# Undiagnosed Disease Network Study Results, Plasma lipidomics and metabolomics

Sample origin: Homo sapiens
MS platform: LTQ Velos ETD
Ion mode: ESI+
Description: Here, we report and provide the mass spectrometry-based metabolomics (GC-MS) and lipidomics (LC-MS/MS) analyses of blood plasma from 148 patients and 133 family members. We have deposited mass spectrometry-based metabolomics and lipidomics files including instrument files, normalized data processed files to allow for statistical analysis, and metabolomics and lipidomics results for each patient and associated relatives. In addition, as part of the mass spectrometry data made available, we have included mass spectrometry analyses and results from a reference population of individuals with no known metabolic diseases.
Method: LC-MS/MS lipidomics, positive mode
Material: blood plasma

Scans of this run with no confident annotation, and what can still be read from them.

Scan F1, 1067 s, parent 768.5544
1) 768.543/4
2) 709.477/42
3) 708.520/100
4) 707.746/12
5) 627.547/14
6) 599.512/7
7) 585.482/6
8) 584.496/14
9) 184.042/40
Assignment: Best ion formula, uncertain: C43H79NO8P+. This scan alone may not settle the call. Some main peaks are unassigned, so the spectrum may be mixed.

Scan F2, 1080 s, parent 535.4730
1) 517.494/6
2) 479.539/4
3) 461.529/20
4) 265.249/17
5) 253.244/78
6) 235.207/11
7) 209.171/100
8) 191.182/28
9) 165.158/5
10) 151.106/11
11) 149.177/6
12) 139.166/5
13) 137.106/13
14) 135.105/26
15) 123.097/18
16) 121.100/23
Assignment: Best ion formula, uncertain: C34H63O4+. This scan alone may not settle the call.

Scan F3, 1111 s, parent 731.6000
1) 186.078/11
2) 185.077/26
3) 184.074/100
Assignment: Best ion formula, uncertain: C41H82N2O6P+. What was isolated is the M+2 isotope of that ion.

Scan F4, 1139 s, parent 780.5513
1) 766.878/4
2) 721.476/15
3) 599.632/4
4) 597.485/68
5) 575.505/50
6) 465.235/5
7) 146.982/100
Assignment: Likely formula C42H80NO8P ([M+Na]+, ion C42H80NNaO8P+). Likely class: Glycerophospholipids.
Peak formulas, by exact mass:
- 146.982 C2H5NaO4P+
- 575.505 C37H67O4+
- 721.476 C39H71NaO8P+ (C3H9N lost)

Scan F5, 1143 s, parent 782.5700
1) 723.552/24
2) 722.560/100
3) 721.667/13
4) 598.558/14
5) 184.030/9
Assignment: Best ion formula, uncertain: C44H81NO8P+. This scan alone may not settle the call.

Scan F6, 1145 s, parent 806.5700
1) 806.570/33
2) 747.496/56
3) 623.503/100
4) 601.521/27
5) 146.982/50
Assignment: Best ion formula, uncertain: C44H82NNaO8P+. Likely class: Glycerophospholipids.
Peak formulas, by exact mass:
- 146.982 C2H5NaO4P+
- 747.496 C41H73NaO8P+ (C3H9N lost)
- 806.570 C44H82NNaO8P+ (precursor)

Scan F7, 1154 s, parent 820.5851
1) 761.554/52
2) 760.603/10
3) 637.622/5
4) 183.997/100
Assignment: Best ion formula, uncertain: C47H83NO8P+. This scan alone may not settle the call. Some main peaks are unassigned, so the spectrum may be mixed.

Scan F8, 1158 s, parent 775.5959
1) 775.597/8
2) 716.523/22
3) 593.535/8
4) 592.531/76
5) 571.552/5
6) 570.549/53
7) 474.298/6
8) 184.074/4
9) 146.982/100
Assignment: Best ion formula, uncertain: C42H84N2O8P+. This scan alone may not settle the call.
Peak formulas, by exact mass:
- 184.074 C5H15NO4P+
- 474.298 C24H45NO6P+
- 592.531 C37H70NO4+ (C5H14NO4P lost)
- 716.523 C39H75NO8P+ (C3H9N lost)
- 775.597 C42H84N2O8P+ (precursor)

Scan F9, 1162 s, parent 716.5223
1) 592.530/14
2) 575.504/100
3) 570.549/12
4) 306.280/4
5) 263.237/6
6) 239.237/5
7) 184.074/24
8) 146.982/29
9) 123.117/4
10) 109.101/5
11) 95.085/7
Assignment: Best ion formula, uncertain: C39H75NO8P+. This scan alone may not settle the call.
Peak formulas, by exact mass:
- 95.085 C7H11+
- 109.101 C8H13+
- 123.117 C9H15+
- 184.074 C5H15NO4P+
- 239.237 C16H31O+
- 263.237 C18H31O+
- 306.280 C20H36NO+
- 570.549 C35H72NO4+ (C4H3O4P lost)
- 575.504 C37H67O4+ (C2H8NO4P lost)
- 592.530 C37H70NO4+ (C2H5O4P lost)

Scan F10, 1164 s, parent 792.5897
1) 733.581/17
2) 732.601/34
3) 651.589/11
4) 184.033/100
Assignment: Best ion formula, uncertain: C46H83NO7P+. Some main peaks are unassigned, so the spectrum may be mixed.

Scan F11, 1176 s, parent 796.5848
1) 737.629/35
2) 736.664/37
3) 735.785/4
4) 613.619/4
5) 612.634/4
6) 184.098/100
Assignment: Best ion formula, uncertain: C45H83NO8P+.

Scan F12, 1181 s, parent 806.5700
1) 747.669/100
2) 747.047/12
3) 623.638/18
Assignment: Best ion formula, uncertain: C44H82NNaO8P+. This scan alone may not settle the call. Some main peaks are unassigned, so the spectrum may be mixed.

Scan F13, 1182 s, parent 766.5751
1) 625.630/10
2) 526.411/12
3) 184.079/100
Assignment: The ion is C44H81NO7P+. Some main peaks are unassigned, so the spectrum may be mixed.

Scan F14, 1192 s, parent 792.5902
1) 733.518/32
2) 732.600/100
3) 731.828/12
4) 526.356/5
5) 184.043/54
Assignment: Best ion formula, uncertain: C46H83NO7P+. This scan alone may not settle the call.

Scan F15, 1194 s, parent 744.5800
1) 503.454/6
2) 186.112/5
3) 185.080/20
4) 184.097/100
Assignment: Best ion formula, uncertain: C42H81NO7P+. What was isolated is the M+2 isotope of that ion.

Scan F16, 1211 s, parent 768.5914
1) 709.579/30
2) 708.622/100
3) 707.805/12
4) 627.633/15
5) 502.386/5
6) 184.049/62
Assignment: Best ion formula, uncertain: C44H83NO7P+. This scan alone may not settle the call. Some main peaks are unassigned, so the spectrum may be mixed.
